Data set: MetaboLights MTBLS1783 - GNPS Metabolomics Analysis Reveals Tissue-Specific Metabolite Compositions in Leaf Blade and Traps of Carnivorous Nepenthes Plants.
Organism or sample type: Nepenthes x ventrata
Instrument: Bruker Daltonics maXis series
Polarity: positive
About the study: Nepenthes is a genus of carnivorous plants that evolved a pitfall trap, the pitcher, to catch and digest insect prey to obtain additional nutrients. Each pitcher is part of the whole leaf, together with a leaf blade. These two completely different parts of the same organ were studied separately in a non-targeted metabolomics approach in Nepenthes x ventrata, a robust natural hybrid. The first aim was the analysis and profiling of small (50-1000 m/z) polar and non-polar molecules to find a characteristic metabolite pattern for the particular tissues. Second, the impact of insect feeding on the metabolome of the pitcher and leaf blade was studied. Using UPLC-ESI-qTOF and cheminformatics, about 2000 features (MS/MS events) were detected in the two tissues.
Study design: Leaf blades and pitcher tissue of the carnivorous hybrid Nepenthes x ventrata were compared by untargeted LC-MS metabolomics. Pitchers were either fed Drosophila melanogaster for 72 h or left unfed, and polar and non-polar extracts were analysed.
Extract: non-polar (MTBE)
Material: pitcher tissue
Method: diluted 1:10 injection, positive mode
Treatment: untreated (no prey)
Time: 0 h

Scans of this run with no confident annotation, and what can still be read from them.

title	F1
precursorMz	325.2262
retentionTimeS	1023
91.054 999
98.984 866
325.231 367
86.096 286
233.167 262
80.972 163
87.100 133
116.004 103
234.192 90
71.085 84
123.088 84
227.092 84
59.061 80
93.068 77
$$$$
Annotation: Ion formula C21H29N2O+; adduct and structure open. This scan alone may not settle the call.

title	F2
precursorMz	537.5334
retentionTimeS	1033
282.279 999 C18H36NO+
281.294 195 C18H37N2+
283.282 165
537.536 119 precursor
299.307 112
208.207 73
312.026 68
284.287 65
71.098 61
90.976 60
300.306 52
74.049 51
110.843 48
282.873 46
$$$$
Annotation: Likely formula C34H68N2O2 ([M+H]+, ion C34H69N2O2+). This scan alone may not settle the call.
Possible structures for C34H68N2O2 [M+H]+ (probability): N-[2-(hexadecanoylamino)ethyl]hexadecanamide, CCCCCCCCCCCCCCCC(=O)NCCNC(=O)CCCCCCCCCCCCCCC: 0.45 | other: 0.55

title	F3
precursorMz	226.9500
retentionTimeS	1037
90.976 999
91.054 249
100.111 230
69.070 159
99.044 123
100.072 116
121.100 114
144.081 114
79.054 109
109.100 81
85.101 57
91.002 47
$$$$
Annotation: No confident match or formula.

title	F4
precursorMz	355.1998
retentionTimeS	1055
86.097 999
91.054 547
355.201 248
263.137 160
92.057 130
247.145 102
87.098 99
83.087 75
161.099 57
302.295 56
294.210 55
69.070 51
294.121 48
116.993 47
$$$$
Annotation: Fragments with one fitting formula: 91.054 C7H7+, 86.097 C5H12N+, 69.070 C5H9+. Commonly read as 91.054 (benzyl or tropylium), 86.097 (leucine or isoleucine immonium), though other structures fit.

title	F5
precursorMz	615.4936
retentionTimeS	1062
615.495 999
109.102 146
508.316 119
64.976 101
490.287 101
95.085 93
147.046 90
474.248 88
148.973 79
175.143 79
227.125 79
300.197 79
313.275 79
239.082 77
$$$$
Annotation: Ion formula C37H68NaO5+; adduct and structure open. This ion alone may not settle the call.

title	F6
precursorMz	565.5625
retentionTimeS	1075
282.279 999 C18H36NO+
310.309 772 C20H40NO+
565.564 540 precursor
283.283 392
311.310 165
309.326 162 C20H41N2+
287.186 146
312.315 130
299.308 106
310.336 106
168.985 91
183.132 83
119.058 81
224.860 81
$$$$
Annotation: Tentatively N-[2-(hexadecanoylamino)ethyl]octadecanamide, CCCCCCCCCCCCCCCCCC(=O)NCCNC(=O)CCCCCCCCCCCCCCC or a related isomer (C36H72N2O2, [M+H]+). This scan alone may not settle the call.
Possible structures for C36H72N2O2 [M+H]+ (probability): N-[2-(hexadecanoylamino)ethyl]octadecanamide, CCCCCCCCCCCCCCCCCC(=O)NCCNC(=O)CCCCCCCCCCCCCCC: 0.69 | other: 0.31

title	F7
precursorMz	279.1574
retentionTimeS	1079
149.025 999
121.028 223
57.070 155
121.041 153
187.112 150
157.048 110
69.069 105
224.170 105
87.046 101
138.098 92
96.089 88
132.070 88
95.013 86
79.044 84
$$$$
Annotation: Ion formula C16H23O4+; adduct and structure open. Some main peaks are unassigned, so the spectrum may be mixed.

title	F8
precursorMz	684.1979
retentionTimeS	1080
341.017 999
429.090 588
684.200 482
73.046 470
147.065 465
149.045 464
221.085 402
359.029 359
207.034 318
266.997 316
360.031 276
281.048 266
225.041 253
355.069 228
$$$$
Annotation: No confident match or formula.

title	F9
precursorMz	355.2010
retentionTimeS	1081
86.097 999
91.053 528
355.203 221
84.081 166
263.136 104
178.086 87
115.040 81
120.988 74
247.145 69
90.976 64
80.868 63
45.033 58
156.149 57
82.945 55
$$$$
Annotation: Fragments with one fitting formula: 115.040 C5H7O3+, 91.053 C7H7+, 86.097 C5H12N+, 84.081 C5H10N+, 45.033 C2H5O+. Commonly read as 91.053 (benzyl or tropylium), 86.097 (leucine or isoleucine immonium), 84.081 (lysine or pipecolate immonium), though other structures fit.

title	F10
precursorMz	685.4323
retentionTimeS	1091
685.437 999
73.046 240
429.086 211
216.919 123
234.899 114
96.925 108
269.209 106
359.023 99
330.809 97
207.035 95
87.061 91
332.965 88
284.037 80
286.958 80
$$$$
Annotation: Ion formula C42H63NaO4P+; adduct and structure open. This ion alone may not settle the call.

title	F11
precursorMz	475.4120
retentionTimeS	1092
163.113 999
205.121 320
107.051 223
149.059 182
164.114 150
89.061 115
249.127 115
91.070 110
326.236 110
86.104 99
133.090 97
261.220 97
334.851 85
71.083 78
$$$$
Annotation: Tentative composition C31H55O3+.

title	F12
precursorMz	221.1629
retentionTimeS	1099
91.054 999 C7H7+
92.057 210
58.065 170 C3H8N+
109.064 97 C7H9O+
164.922 83
103.056 78
137.034 78
106.050 71
149.026 71
87.099 68
91.078 66
98.105 65
124.075 60 C7H10NO+ (loss of C6H11N)
86.095 53
$$$$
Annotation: Tentative composition C13H21N2O+. This scan alone may not settle the call.

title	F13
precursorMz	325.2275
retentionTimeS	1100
91.053 999 C7H7+
86.097 512 C5H12N+
98.984 371
233.162 161
59.065 123
174.992 103
87.100 99
91.083 85
92.059 85
325.230 83 precursor
84.082 73
99.002 60
176.141 60
233.197 60
$$$$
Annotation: Ion formula C21H29N2O+; adduct and structure open. This scan alone may not settle the call.

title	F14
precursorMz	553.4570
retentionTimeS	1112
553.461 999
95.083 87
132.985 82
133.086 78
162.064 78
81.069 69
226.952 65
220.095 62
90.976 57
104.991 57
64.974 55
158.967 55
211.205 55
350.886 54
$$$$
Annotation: Ion formula C35H62NaO3+; adduct and structure open. This ion alone may not settle the call.

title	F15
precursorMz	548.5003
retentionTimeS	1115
107.049 999 C7H7O+
149.059 811 C9H9O2+
419.352 460 C27H47O3+
167.071 421 C9H11O3+
163.111 276 C11H15O+
475.414 180 C31H55O3+ (loss of C4H11N)
57.070 165 C4H9+
420.356 105
150.064 86
219.172 77 C15H23O+
108.053 76
205.121 72 C13H17O2+
85.101 61 C6H13+
71.086 52 C5H11+
$$$$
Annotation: Likely Irganox 1076, CCCCCCCCCCCCCCCCCCOC(=O)CCc1cc(C(C)(C)C)c(O)c(C(C)(C)C)c1 or a close isomer (C35H62O3, [M+NH4]+). Class: Fatty Acyls.
Possible structures for C35H62O3 [M+NH4]+ (probability): Irganox 1076, CCCCCCCCCCCCCCCCCCOC(=O)CCc1cc(C(C)(C)C)c(O)c(C(C)(C)C)c1: 0.72 | octadecyl 3-(2,3-ditert-butyl-4-hydroxyphenyl)propanoate, CCCCCCCCCCCCCCCCCCOC(=O)CCc1ccc(O)c(C(C)(C)C)c1C(C)(C)C: 0.05 | other: 0.23
